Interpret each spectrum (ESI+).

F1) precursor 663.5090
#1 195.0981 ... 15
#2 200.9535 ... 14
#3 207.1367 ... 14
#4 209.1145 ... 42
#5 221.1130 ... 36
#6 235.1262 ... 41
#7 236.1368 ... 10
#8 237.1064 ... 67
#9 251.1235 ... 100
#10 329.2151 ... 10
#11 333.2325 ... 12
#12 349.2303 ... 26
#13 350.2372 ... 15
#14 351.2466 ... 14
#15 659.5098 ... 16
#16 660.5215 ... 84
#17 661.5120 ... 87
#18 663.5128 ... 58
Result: Ion formula probably C38H72NaO7+. A better scan would help confirm this. Some main peaks are unassigned, so the spectrum may be mixed. Elutes at 561 s.

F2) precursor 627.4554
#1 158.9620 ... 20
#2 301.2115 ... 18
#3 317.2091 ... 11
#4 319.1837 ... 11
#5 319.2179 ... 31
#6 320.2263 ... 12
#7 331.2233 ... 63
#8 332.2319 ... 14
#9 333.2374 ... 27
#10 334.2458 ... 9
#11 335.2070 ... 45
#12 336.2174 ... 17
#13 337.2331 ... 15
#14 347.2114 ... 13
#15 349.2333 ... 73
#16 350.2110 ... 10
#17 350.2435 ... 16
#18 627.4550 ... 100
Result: Ion formula probably C39H63O6+. A better scan would help confirm this. Some main peaks are unassigned, so the spectrum may be mixed. Elutes at 514 s.

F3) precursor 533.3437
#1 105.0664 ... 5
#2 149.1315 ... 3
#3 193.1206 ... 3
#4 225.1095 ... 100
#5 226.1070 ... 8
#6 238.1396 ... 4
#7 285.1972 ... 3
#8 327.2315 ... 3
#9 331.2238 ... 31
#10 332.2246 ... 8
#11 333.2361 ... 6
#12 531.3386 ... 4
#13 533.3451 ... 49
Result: C29H50NaO7+; most likely C29H50O7 as [M+Na]+. No structure assigned. Elutes at 466 s.
Assigned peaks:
225.1095 C10H18NaO4+

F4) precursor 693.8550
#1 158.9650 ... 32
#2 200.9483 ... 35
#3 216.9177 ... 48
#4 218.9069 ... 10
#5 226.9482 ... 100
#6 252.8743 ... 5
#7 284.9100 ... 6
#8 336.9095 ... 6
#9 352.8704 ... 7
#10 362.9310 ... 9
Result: Likely inorganic or metal-containing ion. Elutes at 731 s.

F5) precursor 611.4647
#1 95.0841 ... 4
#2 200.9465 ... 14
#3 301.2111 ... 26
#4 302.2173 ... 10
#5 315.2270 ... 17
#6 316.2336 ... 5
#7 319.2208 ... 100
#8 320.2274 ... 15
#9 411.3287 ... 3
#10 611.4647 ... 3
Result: C37H64NaO5+; most likely C37H64O5 as [M+Na]+. No structure assigned. Elutes at 534 s.
Assigned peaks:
301.2111 C18H30NaO2+
315.2270 C19H32NaO2+
319.2208 C18H32NaO3+
611.4647 C37H64NaO5+ precursor

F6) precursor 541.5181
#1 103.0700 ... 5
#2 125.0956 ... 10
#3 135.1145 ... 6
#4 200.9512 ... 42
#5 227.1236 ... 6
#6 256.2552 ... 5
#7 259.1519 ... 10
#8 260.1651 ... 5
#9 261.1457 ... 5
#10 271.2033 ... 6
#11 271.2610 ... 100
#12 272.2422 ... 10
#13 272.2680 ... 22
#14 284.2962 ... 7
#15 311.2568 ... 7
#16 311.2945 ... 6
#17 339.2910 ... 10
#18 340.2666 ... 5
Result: Ion formula probably C34H69O4+. Elutes at 500 s.
Assigned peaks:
125.0956 C8H13O+
271.2610 C17H35O2+
311.2945 C20H39O2+

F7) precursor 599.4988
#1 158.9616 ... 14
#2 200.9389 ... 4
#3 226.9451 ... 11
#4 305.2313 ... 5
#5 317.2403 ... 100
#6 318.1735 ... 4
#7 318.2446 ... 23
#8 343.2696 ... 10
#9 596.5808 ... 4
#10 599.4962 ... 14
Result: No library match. Formula candidates: C34H67N2O6+, score 0.15. Elutes at 642 s.

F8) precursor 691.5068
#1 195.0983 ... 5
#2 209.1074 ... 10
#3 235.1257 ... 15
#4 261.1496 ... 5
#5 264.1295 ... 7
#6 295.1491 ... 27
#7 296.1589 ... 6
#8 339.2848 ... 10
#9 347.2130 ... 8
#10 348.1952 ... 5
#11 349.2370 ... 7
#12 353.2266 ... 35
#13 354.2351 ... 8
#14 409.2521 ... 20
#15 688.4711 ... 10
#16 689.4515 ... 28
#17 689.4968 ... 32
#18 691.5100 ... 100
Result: Ion formula probably C39H72NaO8+. A better scan would help confirm this. Elutes at 478 s.

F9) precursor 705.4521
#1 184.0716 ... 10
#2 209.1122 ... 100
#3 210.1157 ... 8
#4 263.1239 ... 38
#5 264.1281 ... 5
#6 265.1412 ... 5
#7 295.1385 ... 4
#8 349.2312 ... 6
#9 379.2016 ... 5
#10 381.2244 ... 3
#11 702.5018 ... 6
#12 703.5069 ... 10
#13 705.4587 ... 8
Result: Ion formula probably C40H66O8P+. This ion alone may not settle the call. Some main peaks are unassigned, so the spectrum may be mixed. Elutes at 484 s.

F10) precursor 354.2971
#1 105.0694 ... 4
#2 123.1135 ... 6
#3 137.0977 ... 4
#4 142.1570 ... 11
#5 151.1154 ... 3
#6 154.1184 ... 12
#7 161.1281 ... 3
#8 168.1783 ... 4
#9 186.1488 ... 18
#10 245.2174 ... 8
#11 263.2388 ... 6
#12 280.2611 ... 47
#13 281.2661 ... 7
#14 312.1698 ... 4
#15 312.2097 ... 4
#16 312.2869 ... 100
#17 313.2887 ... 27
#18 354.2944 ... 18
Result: C21H40NO3+; most likely C21H39NO3 as [M+H]+. No structure assigned. A better scan would help confirm this. Elutes at 454 s.
Assigned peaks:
186.1488 C10H20NO2+ (loss of C11H20O)
263.2388 C18H31O+ (loss of C3H9NO2)
280.2611 C18H34NO+ (loss of C3H6O2)
312.2869 C19H38NO2+ (loss of C2H2O)

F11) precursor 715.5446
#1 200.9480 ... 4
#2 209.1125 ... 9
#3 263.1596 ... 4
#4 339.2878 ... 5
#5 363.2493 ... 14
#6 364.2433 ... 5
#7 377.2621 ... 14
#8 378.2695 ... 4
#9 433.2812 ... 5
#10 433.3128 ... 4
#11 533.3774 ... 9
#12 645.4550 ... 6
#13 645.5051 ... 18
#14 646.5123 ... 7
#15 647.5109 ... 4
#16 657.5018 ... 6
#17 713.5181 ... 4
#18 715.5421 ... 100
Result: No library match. Formula candidates: C39H75N2O9+, score 0.08. Elutes at 567 s.

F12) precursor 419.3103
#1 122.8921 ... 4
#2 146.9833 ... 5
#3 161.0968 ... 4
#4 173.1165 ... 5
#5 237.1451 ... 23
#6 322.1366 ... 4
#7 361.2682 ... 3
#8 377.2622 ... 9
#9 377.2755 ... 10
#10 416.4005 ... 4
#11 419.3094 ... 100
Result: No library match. Formula candidates: C21H43N2O6+, score 0.24. Mass differences fit C3H6 to 377.2622. Elutes at 473 s.

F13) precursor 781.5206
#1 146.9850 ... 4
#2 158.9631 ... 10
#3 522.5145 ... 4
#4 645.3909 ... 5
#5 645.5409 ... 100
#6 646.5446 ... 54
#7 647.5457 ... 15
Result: Ion formula probably C42H79KO8P+. This ion alone may not settle the call. Elutes at 656 s.
Assigned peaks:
645.3909 C32H63KO8P+ (loss of C10H16)

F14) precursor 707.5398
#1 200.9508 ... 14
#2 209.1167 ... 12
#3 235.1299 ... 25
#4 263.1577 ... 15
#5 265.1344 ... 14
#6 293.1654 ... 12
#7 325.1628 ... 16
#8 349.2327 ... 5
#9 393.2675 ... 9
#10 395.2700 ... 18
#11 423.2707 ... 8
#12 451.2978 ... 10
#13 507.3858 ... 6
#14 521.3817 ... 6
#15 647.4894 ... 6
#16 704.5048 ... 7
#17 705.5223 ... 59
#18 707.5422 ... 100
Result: Composition C38H77NO8P+; not identified further. The selected precursor is its M+1 isotope peak. Elutes at 521 s.

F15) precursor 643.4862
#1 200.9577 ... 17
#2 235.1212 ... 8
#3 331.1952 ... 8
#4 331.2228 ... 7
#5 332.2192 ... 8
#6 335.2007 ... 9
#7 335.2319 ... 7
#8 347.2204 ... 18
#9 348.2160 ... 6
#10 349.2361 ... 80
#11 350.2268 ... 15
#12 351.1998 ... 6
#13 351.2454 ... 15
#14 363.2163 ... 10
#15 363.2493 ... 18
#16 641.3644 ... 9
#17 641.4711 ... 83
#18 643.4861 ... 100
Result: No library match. Formula candidates: C35H67N2O8+, score 0.13. Elutes at 541 s.

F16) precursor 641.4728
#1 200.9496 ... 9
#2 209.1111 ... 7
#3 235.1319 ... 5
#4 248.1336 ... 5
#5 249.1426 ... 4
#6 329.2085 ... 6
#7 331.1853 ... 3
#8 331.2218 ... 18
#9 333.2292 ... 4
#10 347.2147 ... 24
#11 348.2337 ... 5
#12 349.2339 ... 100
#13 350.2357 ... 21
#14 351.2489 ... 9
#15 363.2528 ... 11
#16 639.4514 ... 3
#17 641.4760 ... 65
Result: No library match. Formula candidates: C35H65N2O8+, score 0.13. Elutes at 543 s.

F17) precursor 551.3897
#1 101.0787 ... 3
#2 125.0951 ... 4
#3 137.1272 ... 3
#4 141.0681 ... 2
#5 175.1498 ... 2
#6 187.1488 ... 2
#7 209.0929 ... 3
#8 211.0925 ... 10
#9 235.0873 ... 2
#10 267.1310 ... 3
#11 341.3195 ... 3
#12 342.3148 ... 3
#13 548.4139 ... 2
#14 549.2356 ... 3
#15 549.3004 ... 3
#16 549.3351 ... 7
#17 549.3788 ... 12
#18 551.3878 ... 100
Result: Ion formula probably C30H56NaO7+. A better scan would help confirm this. Elutes at 488 s.

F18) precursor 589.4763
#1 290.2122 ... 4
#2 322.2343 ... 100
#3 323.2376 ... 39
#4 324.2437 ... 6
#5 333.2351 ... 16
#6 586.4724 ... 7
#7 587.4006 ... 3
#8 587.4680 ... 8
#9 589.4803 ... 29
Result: Composition C35H66NaO5+; not identified further. A better scan would help confirm this. Some main peaks are unassigned, so the spectrum may be mixed. Elutes at 570 s.

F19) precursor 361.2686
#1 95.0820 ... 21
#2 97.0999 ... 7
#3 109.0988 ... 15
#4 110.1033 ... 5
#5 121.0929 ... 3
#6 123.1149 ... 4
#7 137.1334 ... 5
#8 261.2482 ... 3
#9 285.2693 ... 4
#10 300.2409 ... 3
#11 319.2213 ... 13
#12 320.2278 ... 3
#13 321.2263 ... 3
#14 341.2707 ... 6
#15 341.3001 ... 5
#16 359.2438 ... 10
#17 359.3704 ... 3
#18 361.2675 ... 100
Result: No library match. No formula scored well. Mass differences fit C3H6 to 319.2213. Small ions: 137.1334 C10H17+, 97.0999 C7H13+. Elutes at 461 s.

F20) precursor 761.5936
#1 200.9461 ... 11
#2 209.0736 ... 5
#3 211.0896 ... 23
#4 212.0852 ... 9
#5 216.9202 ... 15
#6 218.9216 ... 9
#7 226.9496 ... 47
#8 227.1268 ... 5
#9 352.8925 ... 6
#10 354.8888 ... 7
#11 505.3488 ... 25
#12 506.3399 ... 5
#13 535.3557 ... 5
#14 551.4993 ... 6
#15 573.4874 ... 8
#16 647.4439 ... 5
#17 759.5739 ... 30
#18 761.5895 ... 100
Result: Ion formula probably C42H83NO8P+. The selected precursor is its M+1 isotope peak. Elutes at 635 s.

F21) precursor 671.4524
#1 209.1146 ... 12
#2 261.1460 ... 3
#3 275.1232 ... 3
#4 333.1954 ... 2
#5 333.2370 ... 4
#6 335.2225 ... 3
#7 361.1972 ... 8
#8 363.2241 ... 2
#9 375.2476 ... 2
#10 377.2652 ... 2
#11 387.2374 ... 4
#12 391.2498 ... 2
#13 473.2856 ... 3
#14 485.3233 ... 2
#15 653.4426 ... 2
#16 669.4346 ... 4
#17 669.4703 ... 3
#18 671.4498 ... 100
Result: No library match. Formula candidates: C32H69N2O8P2+, score 0.10. Mass differences fit H2O to 653.4426. Elutes at 511 s.

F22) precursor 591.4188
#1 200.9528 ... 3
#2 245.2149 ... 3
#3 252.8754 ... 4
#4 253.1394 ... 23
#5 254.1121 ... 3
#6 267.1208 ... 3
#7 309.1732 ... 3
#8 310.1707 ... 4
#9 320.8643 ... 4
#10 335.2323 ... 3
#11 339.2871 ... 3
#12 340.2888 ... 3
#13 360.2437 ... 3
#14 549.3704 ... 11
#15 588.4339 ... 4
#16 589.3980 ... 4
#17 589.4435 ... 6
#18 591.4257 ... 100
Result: Ion formula probably C33H60NaO7+. This ion alone may not settle the call. Elutes at 516 s.
Assigned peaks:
253.1394 C12H22NaO4+
549.3704 C30H54NaO7+ (loss of C3H6)
591.4257 C33H60NaO7+ precursor

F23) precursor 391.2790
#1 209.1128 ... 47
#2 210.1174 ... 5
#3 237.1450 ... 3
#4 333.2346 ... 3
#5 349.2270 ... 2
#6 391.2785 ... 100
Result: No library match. Formula candidates: C19H39N2O6+, score 0.28. Elutes at 450 s.

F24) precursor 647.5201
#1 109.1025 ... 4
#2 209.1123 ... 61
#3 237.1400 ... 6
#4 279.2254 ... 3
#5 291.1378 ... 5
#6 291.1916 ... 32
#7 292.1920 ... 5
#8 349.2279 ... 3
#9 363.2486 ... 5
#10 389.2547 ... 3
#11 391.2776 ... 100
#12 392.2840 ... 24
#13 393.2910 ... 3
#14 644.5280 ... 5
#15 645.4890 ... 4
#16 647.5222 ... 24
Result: Ion formula probably C38H72NaO6+. This ion alone may not settle the call. Elutes at 588 s.
Assigned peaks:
109.1025 C8H13+
291.1916 C16H28NaO3+
363.2486 C20H36NaO4+
391.2776 C22H40NaO4+
647.5222 C38H72NaO6+ precursor

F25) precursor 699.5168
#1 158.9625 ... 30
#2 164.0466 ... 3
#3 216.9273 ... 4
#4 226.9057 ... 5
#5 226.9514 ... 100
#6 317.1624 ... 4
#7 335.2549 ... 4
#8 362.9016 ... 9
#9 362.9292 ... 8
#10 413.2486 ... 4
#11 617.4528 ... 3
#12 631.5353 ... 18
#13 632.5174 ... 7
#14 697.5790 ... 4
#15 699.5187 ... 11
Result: Likely inorganic or metal-containing ion. Elutes at 636 s.

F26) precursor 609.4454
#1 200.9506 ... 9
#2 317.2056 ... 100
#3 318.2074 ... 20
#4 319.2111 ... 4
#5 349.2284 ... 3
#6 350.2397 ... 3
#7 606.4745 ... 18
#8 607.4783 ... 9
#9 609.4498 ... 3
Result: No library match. Formula candidates: C34H61N2O7+, score 0.19. Elutes at 542 s.

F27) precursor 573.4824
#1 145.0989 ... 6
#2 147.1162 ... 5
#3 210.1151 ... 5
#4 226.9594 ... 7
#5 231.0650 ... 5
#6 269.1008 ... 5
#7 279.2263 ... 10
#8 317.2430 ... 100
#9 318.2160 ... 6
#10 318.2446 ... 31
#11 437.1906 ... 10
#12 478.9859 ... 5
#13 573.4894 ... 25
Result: Ion formula probably C35H66NaO4+. Elutes at 642 s.
Chance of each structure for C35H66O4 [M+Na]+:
C=CCCCCCCCC(OC(=O)CCCCCCCCCCCCCCC)C1CC(O)C(CCCCC)O1 0.06
C=CCCCCCCCC(O)C1CC(OC(=O)CCCCCCCCCCCCCCC)C(CCCCC)O1 0.04
other 0.90
Assigned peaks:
147.1162 C11H15+
279.2263 C16H32NaO2+
317.2430 C19H34NaO2+
573.4894 C35H66NaO4+ precursor

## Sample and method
Source given for the study: animalia
MS platform: maXis
Preparation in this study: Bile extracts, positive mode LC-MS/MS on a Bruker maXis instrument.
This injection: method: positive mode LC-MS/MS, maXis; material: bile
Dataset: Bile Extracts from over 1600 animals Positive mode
